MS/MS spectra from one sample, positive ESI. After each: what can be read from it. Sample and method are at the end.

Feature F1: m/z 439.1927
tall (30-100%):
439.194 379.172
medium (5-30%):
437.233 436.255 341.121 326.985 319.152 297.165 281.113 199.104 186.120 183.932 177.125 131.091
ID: The ion is C20H32NaO9+. A better scan would help confirm this. Observed at 4.6 min.

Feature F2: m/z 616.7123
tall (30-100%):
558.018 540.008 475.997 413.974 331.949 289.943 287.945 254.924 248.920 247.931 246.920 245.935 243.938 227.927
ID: Likely inorganic or metal-containing ion. Estimated probability 0.80. Observed at 4.6 min.

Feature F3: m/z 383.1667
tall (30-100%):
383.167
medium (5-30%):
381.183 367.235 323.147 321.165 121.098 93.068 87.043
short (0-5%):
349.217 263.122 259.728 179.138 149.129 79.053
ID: Ion formula probably C17H28NaO8+. A better scan would help confirm this. Observed at 4.7 min.

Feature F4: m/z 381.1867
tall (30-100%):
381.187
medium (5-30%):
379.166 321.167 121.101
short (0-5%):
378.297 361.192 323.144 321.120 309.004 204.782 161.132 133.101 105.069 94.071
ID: Ion formula probably C18H30NaO7+. A better scan would help confirm this. Observed at 4.7 min.

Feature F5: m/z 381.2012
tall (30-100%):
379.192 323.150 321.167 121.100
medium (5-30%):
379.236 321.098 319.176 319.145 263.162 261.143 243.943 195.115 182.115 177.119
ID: Ion formula probably C22H30NaO4+. Another ion of the same compound would help confirm this. Observed at 4.7 min.

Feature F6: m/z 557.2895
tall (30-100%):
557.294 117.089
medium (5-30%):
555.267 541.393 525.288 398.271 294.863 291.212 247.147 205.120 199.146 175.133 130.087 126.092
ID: By mass alone: 130.087 C6H12NO2+, 126.092 C7H12NO+. Observed at 4.8 min.

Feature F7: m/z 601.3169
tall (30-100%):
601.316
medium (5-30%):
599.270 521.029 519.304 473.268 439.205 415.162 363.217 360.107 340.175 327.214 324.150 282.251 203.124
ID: No confident match or formula. Observed at 4.8 min.

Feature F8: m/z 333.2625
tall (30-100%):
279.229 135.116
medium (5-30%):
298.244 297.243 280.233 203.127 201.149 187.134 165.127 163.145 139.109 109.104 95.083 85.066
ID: The ion is C18H37O5+. A better scan would help confirm this. Observed at 4.8 min.

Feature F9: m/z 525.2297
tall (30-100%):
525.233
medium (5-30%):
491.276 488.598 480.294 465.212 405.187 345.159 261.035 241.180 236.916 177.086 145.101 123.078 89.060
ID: Ion formula probably C24H38NaO11+. A better scan would help confirm this. Estimated probability 0.82. Observed at 4.8 min.

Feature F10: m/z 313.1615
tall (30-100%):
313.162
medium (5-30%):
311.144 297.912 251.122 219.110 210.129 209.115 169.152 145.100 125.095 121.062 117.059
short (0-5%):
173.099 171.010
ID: Ion formula probably C14H26NaO6+. A better scan would help confirm this. Observed at 4.9 min.

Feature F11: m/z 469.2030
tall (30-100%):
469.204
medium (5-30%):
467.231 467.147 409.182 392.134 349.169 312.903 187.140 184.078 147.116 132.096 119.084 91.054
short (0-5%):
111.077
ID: Ion formula probably C21H34NaO10+. A better scan would help confirm this. Observed at 4.9 min.

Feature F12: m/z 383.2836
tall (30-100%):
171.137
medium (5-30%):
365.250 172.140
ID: Ranked ion formulas (unconfirmed): C20H39N4OS+ 0.17. Observed at 4.9 min.

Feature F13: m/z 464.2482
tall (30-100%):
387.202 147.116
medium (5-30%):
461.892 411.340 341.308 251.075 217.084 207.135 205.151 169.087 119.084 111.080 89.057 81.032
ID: Ion formula probably C21H38NO10+. A better scan would help confirm this. Estimated probability 0.81. Observed at 4.9 min.

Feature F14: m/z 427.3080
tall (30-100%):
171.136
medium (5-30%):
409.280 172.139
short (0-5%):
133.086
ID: Ranked ion formulas (unconfirmed): C25H39N4O2+ 0.18. Observed at 5.0 min.

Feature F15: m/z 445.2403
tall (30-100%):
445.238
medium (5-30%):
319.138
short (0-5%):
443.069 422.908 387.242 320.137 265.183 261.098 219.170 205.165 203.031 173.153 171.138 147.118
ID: Ion formula probably C20H38NaO9+. Estimated probability 0.74. Observed at 5.0 min.
Structure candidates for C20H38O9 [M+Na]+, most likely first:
  CCCCCCCC(=O)OCCOCCOCCOCCOCCOCC(=O)O, p=8%
  CCCCC(CC)C(=O)OCCOCCOCCOCCOCCOCC(=O)O, p=7%
  not listed, p=85%

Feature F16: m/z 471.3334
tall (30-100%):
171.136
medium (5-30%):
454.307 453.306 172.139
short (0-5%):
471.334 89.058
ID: Ranked ion formulas (unconfirmed): C27H43N4O3+ 0.29. Observed at 5.0 min.

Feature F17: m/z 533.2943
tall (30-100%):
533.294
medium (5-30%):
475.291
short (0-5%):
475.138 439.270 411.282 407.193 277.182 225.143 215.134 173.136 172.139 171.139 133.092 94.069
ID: Ion formula probably C24H46NaO11+. A better scan would help confirm this. Observed at 5.0 min.

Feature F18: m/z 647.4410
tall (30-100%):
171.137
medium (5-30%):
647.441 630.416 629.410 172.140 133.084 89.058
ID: Ranked ion formulas (unconfirmed): C40H59N2O5+ 0.48. By mass alone: 89.058 C4H9O2+. Observed at 5.0 min.

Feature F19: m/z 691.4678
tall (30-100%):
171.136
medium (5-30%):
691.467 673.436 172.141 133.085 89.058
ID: Ion formula probably C32H68NO14+. What was isolated is the M+1 isotope of that ion. Observed at 5.1 min.

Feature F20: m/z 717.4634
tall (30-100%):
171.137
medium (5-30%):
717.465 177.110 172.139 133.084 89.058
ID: Ion formula probably C34H69O15+. A better scan would help confirm this. Estimated probability 0.81. Observed at 5.1 min.
Structure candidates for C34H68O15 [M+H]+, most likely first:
  CCCCC(CC)C(=O)OCCOCCOCCOCCOCCOCCOCCOCCOCCOCCOCCOCCOCCO, p=11%
  CCCCCCCC(=O)OCCOCCOCCOCCOCCOCCOCCOCCOCCOCCOCCOCCOCCO, p=10%
  not listed, p=79%

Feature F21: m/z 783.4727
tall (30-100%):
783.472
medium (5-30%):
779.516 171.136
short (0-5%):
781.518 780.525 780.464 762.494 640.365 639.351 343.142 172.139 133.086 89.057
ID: Ion formula probably C36H72NaO16+. Observed at 5.1 min.

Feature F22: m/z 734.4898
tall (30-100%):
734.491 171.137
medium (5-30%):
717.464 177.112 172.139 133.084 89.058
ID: [M+NH4]+ of C34H68O15, probably CCCCCCCC(=O)OCCOCCOCCOCCOCCOCCOCCOCCOCCOCCOCCOCCOCCO. Likely class: Fatty Acyls. Estimated probability 0.74. Observed at 5.1 min.
Structure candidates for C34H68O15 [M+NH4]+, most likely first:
  CCCCCCCC(=O)OCCOCCOCCOCCOCCOCCOCCOCCOCCOCCOCCOCCOCCO, p=74%
  CCCCC(CC)C(=O)OCCOCCOCCOCCOCCOCCOCCOCCOCCOCCOCCOCCOCCO, p=4%
  not listed, p=22%

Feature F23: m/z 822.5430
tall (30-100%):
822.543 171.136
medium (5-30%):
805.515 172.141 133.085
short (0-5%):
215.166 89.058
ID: Ion formula probably C38H80NO17+. Another ion of the same compound would help confirm this. Observed at 5.1 min.

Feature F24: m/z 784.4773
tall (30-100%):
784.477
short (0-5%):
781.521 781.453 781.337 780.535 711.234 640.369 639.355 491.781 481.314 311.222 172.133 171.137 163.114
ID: Ion formula probably C36H72NaO16+. What was isolated is the M+1 isotope of that ion. Observed at 5.1 min.

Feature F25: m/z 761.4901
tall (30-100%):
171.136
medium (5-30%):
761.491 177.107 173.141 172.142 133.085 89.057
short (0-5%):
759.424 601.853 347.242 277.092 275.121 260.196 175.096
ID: Ion formula probably C36H73O16+. A better scan would help confirm this. Observed at 5.1 min.

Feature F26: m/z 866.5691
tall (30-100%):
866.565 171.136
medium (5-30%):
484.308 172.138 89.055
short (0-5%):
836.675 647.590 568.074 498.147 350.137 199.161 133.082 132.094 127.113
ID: Ion formula probably C40H84NO18+. A better scan would help confirm this. Observed at 5.1 min.

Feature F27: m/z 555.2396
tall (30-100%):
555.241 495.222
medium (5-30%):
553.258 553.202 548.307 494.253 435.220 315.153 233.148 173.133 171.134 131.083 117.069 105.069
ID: Ion formula probably C25H40NaO12+. A better scan would help confirm this. Observed at 5.1 min.

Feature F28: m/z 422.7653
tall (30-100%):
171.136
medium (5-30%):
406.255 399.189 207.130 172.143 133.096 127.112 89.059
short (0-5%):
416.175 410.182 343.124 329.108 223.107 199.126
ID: By mass alone: 172.143 C8H18N3O+, 133.096 C5H13N2O2+, 89.059 C4H9O2+. Observed at 5.1 min.

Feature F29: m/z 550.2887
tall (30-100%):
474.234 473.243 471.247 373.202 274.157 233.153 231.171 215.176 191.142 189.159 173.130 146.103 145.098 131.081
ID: Ion formula probably C25H44NO12+. A better scan would help confirm this. Some main peaks are unassigned, so the spectrum may be mixed. Observed at 5.1 min.

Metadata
Source: Homo sapiens
Instrument: maXis
Study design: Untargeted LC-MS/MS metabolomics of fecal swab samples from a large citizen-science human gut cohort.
Material: feces
Extract: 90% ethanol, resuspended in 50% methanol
Clinical group: healthy
Data set: AmericanGut3K dataset
Keywords: Fecal
MassIVE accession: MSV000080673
